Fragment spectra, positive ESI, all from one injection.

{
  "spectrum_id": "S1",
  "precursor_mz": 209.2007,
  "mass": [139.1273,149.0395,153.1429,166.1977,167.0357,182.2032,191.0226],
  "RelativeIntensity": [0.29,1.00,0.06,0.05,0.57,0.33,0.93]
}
Ion formula C13H25N2+; adduct and structure open. This scan alone may not settle the call. Much of the strong signal is not assigned to this ion. RT = 26.1 min

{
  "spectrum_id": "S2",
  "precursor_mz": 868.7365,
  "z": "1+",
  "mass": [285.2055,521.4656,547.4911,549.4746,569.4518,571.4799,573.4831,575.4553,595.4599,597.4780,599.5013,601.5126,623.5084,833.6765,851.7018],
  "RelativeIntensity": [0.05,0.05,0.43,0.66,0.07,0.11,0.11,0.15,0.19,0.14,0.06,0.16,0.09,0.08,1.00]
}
Ion formula C55H98NO6+; adduct and structure open. Class: Glycerolipids. Estimated probability 0.92. RT = 26.5 min.
Fragment ions: 599.5013 C39H67O4+; 595.4599 C38H61NO4+•; 575.4553 C35H61NO5+•; 549.4746 C34H63NO4+•; 547.4911 C32H67O6+; 285.2055 C16H29O4+

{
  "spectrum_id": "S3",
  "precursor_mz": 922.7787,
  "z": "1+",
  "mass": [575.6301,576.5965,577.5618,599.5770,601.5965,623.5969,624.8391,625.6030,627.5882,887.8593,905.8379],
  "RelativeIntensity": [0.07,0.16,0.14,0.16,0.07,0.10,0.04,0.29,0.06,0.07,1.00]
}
Tentative composition C59H104NO6+. This scan alone may not settle the call. Much of the strong signal is not assigned to this ion. RT = 26.8 min

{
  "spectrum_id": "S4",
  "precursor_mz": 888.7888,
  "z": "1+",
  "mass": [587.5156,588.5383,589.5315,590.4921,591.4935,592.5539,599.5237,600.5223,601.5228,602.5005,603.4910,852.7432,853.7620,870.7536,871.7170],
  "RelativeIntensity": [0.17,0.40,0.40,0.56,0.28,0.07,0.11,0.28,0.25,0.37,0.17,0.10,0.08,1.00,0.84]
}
Tentative composition C56H104NO6+. What was isolated is the M+2 isotope of that ion. RT = 27.4 min

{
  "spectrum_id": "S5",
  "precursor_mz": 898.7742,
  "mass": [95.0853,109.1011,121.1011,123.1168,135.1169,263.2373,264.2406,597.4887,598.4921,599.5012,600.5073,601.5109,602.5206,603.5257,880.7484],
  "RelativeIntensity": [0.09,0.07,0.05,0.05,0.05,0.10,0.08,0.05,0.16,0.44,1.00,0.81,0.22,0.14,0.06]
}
Ion formula C57H102NO6+; adduct and structure open. What was isolated is the M+2 isotope of that ion. RT = 26.7 min

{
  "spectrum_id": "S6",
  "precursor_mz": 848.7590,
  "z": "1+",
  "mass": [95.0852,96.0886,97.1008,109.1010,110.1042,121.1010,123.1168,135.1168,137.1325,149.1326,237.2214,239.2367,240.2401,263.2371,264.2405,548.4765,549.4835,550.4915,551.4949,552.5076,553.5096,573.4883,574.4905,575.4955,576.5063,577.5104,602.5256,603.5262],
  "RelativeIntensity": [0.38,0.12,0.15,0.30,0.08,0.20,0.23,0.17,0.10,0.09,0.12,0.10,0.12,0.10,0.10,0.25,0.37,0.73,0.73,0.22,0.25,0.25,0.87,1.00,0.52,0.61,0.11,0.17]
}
Tentative composition C53H100NO6+. What was isolated is the M+2 isotope of that ion. RT = 27.2 min

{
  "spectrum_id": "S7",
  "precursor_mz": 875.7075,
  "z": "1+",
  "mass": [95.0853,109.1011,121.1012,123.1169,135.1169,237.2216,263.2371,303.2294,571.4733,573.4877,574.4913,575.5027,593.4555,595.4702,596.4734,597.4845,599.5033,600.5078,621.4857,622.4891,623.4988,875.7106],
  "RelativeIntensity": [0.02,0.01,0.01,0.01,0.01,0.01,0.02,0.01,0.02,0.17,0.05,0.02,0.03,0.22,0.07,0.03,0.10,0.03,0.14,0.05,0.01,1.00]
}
Tentative composition C55H96NaO6+. RT = 26.7 min.
Fragment ions: 875.7106 C55H96NaO6+ (precursor); 623.4988 C39H68NaO4+; 597.4845 C37H66NaO4+; 573.4877 C37H65O4+; 571.4733 C37H63O4+; 303.2294 C18H32NaO2+; 263.2371 C18H31O+; 237.2216 C16H29O+; 135.1169 C10H15+; 123.1169 C9H15+; 121.1012 C9H13+; 109.1011 C8H13+; 95.0853 C7H11+

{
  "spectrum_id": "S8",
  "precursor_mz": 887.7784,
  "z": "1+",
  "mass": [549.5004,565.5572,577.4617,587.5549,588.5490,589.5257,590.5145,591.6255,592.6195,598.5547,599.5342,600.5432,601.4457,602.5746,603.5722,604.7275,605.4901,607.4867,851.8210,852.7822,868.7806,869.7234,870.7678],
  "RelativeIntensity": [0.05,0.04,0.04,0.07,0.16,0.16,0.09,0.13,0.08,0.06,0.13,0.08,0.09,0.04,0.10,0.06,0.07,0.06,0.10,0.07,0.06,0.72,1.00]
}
Tentative composition C55H103N2O6+. Another ion of the same compound would help confirm this. Much of the strong signal is not assigned to this ion. RT = 27.1 min

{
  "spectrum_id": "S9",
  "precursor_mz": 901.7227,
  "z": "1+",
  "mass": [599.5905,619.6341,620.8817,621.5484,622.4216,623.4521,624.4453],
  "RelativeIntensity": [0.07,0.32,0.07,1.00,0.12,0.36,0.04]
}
Ion formula C57H98NaO6+; adduct and structure open. This scan alone may not settle the call. RT = 26.7 min

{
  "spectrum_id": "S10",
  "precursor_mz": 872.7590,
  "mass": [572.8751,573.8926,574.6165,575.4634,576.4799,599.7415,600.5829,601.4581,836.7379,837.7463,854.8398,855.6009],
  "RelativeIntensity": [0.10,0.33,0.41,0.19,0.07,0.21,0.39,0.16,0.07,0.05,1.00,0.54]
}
Tentative composition C55H100NO6+. What was isolated is the M+2 isotope of that ion. RT = 26.6 min

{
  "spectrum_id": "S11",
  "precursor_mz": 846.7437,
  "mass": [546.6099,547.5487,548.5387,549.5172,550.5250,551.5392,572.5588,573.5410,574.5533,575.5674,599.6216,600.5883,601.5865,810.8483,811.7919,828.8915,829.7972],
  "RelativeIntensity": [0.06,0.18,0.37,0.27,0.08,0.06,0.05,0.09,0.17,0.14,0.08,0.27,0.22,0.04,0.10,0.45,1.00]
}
Tentative composition C53H98NO6+. What was isolated is the M+2 isotope of that ion. RT = 26.6 min

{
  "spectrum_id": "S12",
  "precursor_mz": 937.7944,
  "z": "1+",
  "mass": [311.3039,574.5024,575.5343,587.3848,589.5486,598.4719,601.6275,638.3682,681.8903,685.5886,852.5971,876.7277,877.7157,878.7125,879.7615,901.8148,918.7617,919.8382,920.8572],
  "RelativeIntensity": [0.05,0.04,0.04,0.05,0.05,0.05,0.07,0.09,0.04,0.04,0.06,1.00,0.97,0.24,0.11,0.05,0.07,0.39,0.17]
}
Tentative composition C59H105N2O6+. Another ion of the same compound would help confirm this. Estimated probability 0.69. RT = 26.7 min.
Fragment ions: 877.7157 C56H95NO6+•; 876.7277 C56H96N2O5+•; 685.5886 C43H77N2O4+; 601.6275 C42H81O+; 589.5486 C34H73N2O5+; 575.5343 C33H71N2O5+; 574.5024 C33H68NO6+

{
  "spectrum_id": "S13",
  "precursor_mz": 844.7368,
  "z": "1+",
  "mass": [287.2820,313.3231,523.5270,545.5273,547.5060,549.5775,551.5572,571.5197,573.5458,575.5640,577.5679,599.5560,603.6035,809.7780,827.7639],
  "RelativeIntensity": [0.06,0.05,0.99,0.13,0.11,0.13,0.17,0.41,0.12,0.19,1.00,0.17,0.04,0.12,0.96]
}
Tentative composition C53H98NO6+. RT = 27.0 min

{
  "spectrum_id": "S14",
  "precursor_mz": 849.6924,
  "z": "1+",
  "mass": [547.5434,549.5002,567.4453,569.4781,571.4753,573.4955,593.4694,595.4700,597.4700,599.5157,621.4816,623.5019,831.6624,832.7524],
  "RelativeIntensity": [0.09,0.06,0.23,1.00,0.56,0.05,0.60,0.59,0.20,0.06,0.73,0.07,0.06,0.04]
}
Ion formula C53H94NaO6+; adduct and structure open. This scan alone may not settle the call. RT = 26.7 min

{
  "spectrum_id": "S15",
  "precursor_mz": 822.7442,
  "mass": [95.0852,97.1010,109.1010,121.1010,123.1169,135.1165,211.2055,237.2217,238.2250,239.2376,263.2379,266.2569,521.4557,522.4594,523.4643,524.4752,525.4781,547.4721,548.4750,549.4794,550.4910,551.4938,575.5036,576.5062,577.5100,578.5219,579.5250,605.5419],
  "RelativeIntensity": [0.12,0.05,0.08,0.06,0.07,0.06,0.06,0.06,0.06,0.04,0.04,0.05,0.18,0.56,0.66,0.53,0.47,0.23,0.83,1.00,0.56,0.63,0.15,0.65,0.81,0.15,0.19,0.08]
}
Tentative composition C51H98NO6+. What was isolated is the M+2 isotope of that ion. RT = 27.0 min

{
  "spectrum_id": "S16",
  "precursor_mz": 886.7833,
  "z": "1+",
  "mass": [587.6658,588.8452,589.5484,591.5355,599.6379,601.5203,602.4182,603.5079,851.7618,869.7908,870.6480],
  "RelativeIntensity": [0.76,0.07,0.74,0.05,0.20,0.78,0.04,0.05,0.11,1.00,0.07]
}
Ion formula C56H104NO6+; adduct and structure open. RT = 27.3 min

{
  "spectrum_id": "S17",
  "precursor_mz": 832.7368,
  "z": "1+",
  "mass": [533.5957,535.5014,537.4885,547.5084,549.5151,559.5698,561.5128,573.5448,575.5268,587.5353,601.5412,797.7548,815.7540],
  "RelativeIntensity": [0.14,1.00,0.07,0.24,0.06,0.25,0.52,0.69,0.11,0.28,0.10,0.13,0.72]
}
Tentative composition C52H98NO6+. RT = 26.8 min

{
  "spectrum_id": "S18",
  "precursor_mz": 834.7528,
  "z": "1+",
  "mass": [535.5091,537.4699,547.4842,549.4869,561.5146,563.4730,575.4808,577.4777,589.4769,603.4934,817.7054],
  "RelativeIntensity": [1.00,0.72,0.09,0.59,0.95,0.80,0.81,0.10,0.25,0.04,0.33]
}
Tentative composition C52H100NO6+. RT = 27.3 min

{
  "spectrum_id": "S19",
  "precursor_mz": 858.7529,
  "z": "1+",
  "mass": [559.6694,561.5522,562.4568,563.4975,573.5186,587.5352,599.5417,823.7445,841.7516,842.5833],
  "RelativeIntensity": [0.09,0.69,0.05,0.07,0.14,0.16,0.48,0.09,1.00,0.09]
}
Tentative composition C54H100NO6+. Estimated probability 0.82. RT = 26.9 min.
Fragment ions: 841.7516 C54H99NO5+•; 599.5417 C40H71O3+

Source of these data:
Organism: Homo sapiens
Study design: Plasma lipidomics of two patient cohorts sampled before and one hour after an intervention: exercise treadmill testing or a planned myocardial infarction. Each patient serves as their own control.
Material: plasma
Extract: modified Folch chloroform/methanol
Method: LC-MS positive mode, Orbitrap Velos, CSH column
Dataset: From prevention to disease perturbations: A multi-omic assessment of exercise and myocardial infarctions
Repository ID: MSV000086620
